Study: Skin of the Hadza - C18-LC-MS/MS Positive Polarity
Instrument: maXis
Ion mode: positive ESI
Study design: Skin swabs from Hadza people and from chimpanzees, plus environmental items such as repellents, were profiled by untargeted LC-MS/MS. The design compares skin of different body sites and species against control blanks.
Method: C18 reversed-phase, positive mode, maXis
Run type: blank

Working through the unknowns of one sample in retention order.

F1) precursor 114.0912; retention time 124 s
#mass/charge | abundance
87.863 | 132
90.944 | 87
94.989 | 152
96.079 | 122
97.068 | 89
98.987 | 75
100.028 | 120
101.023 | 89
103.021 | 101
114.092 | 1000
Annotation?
Best ion formula, uncertain: C6H12NO+.

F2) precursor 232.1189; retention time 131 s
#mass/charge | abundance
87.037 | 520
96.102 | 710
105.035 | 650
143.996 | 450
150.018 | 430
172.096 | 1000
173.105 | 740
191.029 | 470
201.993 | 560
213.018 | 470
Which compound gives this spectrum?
Best ion formula, uncertain: C10H18NO5+. This scan alone may not settle the call. Much of the strong signal is not assigned to this ion.

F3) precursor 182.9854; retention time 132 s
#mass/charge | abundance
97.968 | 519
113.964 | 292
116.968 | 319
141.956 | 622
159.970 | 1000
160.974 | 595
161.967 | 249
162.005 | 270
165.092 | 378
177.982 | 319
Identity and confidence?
Likely inorganic or metal-containing ion. This scan alone may not settle the call. Confidence 0.78.

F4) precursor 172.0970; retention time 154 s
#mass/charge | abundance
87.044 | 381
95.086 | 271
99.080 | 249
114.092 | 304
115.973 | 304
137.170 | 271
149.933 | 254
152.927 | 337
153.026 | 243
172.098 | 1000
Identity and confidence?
Likely formula C8H13NO3 ([M+H]+, ion C8H14NO3+).

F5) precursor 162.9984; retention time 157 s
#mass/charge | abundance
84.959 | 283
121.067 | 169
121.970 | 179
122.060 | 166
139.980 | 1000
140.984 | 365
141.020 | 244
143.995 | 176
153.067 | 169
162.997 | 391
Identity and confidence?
Likely inorganic or metal-containing ion. This scan alone may not settle the call. Confidence 0.72.

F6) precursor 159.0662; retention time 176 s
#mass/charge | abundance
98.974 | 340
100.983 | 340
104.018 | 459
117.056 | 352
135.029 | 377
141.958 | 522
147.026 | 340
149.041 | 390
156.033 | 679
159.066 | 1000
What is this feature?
Best ion formula, uncertain: C7H11O4+. This scan alone may not settle the call. Much of the strong signal is not assigned to this ion.

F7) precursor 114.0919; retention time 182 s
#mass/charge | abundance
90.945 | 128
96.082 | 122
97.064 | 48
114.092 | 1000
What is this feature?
Likely formula C6H11NO ([M+H]+, ion C6H12NO+). Confidence 0.88.
Peak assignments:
  96.082: C6H10N+ loss of H2O
  97.064: C6H9O+ loss of NH3
  114.092: precursor

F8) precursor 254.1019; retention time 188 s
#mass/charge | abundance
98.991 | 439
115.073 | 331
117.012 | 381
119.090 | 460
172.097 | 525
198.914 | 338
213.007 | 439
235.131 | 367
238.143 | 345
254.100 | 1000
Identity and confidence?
Best ion formula, uncertain: C10H17NNaO5+. Another ion of the same compound would help confirm this. Much of the strong signal is not assigned to this ion.

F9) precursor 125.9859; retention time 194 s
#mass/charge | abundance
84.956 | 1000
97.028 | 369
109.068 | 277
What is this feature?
Probably not a sample metabolite as such: calcium adduct ion, CaC3H4NO2+. This scan alone may not settle the call. Confidence 0.82.

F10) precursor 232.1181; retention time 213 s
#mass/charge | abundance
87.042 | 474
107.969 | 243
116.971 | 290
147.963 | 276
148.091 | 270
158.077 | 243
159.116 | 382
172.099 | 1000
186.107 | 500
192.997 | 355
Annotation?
Best ion formula, uncertain: C10H18NO5+. This scan alone may not settle the call. Much of the strong signal is not assigned to this ion.

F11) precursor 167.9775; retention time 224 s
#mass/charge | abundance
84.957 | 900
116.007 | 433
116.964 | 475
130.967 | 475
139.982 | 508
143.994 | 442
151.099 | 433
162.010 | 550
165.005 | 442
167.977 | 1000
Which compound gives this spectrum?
Losses from the precursor: CO to 139.982. No formula scored well. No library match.

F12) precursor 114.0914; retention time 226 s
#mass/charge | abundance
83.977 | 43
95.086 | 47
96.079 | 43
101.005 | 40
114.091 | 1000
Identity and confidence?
Composition C6H12NO+; not identified further.

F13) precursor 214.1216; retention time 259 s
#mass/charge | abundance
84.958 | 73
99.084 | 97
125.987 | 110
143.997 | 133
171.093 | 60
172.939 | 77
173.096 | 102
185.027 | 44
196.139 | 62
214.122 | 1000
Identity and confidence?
Composition C12H17NNaO+; not identified further. Another ion of the same compound would help confirm this.

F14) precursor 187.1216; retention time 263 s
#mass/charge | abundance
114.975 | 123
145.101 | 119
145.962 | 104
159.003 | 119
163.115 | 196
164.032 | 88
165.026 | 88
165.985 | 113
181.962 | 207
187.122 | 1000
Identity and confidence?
Best ion formula, uncertain: C10H16N2Na+. Another ion of the same compound would help confirm this.

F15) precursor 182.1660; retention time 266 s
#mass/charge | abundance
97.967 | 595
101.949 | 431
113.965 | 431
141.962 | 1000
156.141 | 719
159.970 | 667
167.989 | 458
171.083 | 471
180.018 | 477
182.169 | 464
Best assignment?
Best ion formula, uncertain: C10H20N3+. This scan alone may not settle the call. Much of the strong signal is not assigned to this ion.

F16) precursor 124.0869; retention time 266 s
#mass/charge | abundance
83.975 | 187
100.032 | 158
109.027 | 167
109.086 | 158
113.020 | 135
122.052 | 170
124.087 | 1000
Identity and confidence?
Best ion formula, uncertain: C6H10N3+. This scan alone may not settle the call.

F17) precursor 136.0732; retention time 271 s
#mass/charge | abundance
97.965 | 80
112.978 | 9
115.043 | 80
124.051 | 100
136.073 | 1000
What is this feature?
Best ion formula, uncertain: C6H11NNaO+. This scan alone may not settle the call.

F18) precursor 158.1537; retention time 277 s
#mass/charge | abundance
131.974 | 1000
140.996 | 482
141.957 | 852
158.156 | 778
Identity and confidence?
Best ion formula, uncertain: C9H20NO+. This scan alone may not settle the call.

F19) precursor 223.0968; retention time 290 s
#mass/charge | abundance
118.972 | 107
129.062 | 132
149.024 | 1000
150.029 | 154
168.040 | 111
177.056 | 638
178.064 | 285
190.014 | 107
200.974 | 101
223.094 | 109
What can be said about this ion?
Likely formula C12H14O4 ([M+H]+, ion C12H15O4+). Confidence 0.89.
Peak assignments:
  149.024: C8H5O3+ loss of C4H10O
  177.056: C10H9O3+ loss of C2H6O
Candidates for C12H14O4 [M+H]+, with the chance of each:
  Diethyl phthalate, CCOC(=O)c1ccccc1C(=O)OCC (39%)
  something else (61%)

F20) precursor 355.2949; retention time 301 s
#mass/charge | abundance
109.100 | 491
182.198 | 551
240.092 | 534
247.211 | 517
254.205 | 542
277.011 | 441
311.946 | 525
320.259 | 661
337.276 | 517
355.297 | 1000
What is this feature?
Best ion formula, uncertain: C20H39N2O3+. This scan alone may not settle the call. Much of the strong signal is not assigned to this ion.

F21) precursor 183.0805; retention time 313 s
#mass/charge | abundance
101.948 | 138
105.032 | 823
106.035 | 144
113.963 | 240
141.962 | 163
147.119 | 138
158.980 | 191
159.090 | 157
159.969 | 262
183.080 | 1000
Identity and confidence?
Best ion formula, uncertain: C13H11O+. This scan alone may not settle the call. Much of the strong signal is not assigned to this ion.

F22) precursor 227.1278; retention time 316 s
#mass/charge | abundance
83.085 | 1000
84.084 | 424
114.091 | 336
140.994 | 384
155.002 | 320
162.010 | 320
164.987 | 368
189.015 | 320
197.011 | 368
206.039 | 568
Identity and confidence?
Best ion formula, uncertain: C12H19O4+. Another ion of the same compound would help confirm this. Much of the strong signal is not assigned to this ion.

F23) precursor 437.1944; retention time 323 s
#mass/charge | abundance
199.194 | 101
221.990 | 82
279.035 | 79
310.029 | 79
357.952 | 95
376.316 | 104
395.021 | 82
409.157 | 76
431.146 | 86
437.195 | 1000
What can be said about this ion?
Best ion formula, uncertain: C24H30NaO6+. Another ion of the same compound would help confirm this.

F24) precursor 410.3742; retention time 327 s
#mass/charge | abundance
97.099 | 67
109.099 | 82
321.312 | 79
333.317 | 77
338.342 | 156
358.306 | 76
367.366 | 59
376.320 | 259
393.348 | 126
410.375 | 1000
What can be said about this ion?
Losses from the precursor: NH3 to 393.348. Tentative formulas, best first: C24H48N3O2+ (score 0.61, explains 33%). The first would be C24H47N3O2 as [M+H]+. Under C24H48N3O2+: main product ions: 393.348 C24H45N2O2+, 338.342 C22H44NO+, 333.317 C23H41O+. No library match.

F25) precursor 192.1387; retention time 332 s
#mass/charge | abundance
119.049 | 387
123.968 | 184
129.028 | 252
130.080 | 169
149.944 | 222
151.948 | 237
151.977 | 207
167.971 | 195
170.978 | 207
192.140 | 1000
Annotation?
Best ion formula, uncertain: C12H18NO+. Much of the strong signal is not assigned to this ion.

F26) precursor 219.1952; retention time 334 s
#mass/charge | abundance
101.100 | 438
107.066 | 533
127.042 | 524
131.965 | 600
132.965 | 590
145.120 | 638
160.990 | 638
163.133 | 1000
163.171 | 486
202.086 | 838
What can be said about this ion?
Losses from the precursor: C4H8 to 163.133. Low-mass fragments fit 163.133 C8H19O3+. No formula scored well. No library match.

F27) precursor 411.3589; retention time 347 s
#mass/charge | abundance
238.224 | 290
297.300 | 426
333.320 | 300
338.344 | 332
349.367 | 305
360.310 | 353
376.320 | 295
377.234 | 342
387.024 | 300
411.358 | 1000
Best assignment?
Losses from the precursor: H2O + NH3 to 376.320. No formula scored well. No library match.

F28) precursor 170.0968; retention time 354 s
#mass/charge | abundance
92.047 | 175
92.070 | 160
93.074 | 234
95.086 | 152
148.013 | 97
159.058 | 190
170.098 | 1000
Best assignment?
Best ion formula, uncertain: C12H12N+.

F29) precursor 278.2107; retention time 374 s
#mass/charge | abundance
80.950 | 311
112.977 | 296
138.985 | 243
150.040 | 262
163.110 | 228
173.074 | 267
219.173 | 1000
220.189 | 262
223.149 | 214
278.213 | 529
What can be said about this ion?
Best ion formula, uncertain: C17H28NO2+. This scan alone may not settle the call. Much of the strong signal is not assigned to this ion.

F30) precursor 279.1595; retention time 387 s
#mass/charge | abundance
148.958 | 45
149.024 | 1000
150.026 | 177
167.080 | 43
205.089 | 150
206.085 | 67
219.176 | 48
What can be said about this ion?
Tentatively Dibutyl phthalate, CCCCOC(=O)c1ccccc1C(=O)OCCCC or a related isomer (C16H22O4, [M+H]+). This scan alone may not settle the call. Confidence 0.55.
Peak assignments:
  149.024: C8H5O3+ loss of C8H18O
Candidates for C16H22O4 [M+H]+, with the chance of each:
  Dibutyl phthalate, CCCCOC(=O)c1ccccc1C(=O)OCCCC (19%)
  Diisobutyl phthalate, CC(C)COC(=O)c1ccccc1C(=O)OCC(C)C (3%)
  something else (78%)
